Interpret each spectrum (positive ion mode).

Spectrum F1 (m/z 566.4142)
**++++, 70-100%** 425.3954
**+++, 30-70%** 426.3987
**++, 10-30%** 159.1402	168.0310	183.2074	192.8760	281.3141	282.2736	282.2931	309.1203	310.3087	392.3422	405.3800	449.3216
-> Tentative composition C29H61NO7P+. This scan alone may not settle the call. It comes off at 581 s.
Peaks: 310.3087: C20H40NO+; 425.3954: C27H53O3+ (loss of C2H8NO4P)

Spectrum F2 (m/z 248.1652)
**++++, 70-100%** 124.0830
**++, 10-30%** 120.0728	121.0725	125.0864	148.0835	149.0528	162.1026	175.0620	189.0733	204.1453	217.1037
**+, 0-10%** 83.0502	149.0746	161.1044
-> Tentative composition C15H22NO2+. Much of the strong signal is not assigned to this ion. It comes off at 728 s.

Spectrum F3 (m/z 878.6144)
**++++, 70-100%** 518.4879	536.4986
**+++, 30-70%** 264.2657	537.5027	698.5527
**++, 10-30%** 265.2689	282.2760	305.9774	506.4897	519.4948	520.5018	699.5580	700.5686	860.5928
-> Mass differences fit C6H12O6 to 698.5527. Formula: undetermined. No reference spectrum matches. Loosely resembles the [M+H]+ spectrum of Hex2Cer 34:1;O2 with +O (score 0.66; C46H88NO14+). It comes off at 609 s.

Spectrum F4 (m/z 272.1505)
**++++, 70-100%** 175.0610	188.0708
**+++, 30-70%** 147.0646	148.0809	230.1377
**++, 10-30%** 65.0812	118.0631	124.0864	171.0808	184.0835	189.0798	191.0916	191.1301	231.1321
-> Mass differences fit C2H2O to 230.1377. Ranked ion formulas (unconfirmed): C13H22NO5+, score 0.19. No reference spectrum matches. It comes off at 660 s.

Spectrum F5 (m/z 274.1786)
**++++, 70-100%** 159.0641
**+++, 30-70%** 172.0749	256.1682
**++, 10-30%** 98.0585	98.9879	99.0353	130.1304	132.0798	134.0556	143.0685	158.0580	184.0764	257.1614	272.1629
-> Tentative composition C17H24NO2+. Much of the strong signal is not assigned to this ion. It comes off at 257 s.

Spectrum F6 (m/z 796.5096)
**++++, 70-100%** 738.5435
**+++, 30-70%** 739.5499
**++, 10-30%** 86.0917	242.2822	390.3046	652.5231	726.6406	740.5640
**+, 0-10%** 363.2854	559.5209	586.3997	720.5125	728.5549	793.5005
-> Formula: undetermined. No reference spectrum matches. It comes off at 643 s.

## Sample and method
Species named by the depositors: Homo sapiens
Instrument: maXis
Preparation in this study: Sputum-derived communities cultured in tubes, sectioned by depth, extracted with solvent; LC-MS/MS on a Bruker maXis.
Run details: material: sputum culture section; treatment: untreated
Study: 3D WinCF Tubes
